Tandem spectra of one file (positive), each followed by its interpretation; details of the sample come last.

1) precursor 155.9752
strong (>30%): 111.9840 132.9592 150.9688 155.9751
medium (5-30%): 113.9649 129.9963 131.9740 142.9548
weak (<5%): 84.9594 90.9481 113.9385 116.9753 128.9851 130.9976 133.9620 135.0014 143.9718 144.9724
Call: Likely inorganic or metal-containing ion. Retention 14.9 min.

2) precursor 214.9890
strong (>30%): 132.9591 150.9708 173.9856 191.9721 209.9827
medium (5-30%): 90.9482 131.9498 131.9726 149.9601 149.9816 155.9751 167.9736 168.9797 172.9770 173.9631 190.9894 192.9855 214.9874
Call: Likely inorganic or metal-containing ion. Retention 14.9 min.

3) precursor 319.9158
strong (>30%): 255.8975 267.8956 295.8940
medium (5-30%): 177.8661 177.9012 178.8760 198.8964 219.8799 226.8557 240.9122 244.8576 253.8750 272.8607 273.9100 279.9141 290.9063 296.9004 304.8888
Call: Best ion formula, uncertain: C6H5NNaO7P2S+. A better scan would help confirm this. Much of the strong signal is not assigned to this ion. Retention 14.9 min.

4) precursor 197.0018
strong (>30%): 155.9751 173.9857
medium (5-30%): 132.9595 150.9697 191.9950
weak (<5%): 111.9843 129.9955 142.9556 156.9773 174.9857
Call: Likely inorganic or metal-containing ion. Retention 14.9 min.

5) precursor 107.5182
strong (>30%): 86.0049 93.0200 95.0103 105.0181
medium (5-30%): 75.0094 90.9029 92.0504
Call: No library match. No confident formula. Retention 14.9 min.

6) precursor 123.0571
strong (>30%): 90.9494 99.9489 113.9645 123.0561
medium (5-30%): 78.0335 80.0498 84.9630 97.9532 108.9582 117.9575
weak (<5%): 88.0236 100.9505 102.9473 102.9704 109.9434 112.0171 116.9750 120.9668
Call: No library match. No confident formula. Retention 15.0 min.

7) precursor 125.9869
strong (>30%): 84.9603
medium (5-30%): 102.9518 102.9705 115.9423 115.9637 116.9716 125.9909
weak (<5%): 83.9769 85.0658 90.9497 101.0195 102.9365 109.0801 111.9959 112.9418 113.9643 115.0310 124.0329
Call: Likely inorganic or metal-containing ion. Retention 14.9 min.

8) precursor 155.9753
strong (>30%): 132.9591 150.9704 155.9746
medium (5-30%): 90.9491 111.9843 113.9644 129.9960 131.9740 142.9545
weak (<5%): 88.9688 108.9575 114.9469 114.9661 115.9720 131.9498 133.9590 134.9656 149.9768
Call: Likely inorganic or metal-containing ion. Retention 14.9 min.

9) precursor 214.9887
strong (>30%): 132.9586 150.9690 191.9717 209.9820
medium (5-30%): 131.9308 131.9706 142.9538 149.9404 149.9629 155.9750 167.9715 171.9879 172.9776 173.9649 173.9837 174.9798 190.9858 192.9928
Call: Likely inorganic or metal-containing ion. Retention 14.9 min.

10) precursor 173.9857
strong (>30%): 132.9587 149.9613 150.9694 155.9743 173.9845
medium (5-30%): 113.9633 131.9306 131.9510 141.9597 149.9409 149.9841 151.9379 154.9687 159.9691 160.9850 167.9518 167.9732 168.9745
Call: Best ion formula, uncertain: C5H4NO4S+. Retention 14.9 min.

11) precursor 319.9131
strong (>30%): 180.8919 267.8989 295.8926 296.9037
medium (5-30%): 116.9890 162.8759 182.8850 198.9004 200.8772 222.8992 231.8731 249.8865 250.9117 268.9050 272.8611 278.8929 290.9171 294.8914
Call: Best ion formula, uncertain: C6H5NNaO7P2S+. A better scan would help confirm this. Much of the strong signal is not assigned to this ion. Retention 15.0 min.

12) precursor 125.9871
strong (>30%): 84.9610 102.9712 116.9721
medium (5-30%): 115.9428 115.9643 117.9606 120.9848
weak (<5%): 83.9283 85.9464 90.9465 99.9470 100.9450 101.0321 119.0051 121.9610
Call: Likely inorganic or metal-containing ion. Retention 14.9 min.

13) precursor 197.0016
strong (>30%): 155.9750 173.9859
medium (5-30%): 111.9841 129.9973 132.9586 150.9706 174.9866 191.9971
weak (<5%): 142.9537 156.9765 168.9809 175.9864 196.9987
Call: Likely inorganic or metal-containing ion. Retention 14.9 min.

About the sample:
MS platform: maXis
Study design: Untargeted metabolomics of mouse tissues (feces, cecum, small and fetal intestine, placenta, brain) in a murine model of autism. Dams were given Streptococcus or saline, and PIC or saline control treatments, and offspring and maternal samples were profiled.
Run type: blank
Title: CalTech murine model autism study
Keywords: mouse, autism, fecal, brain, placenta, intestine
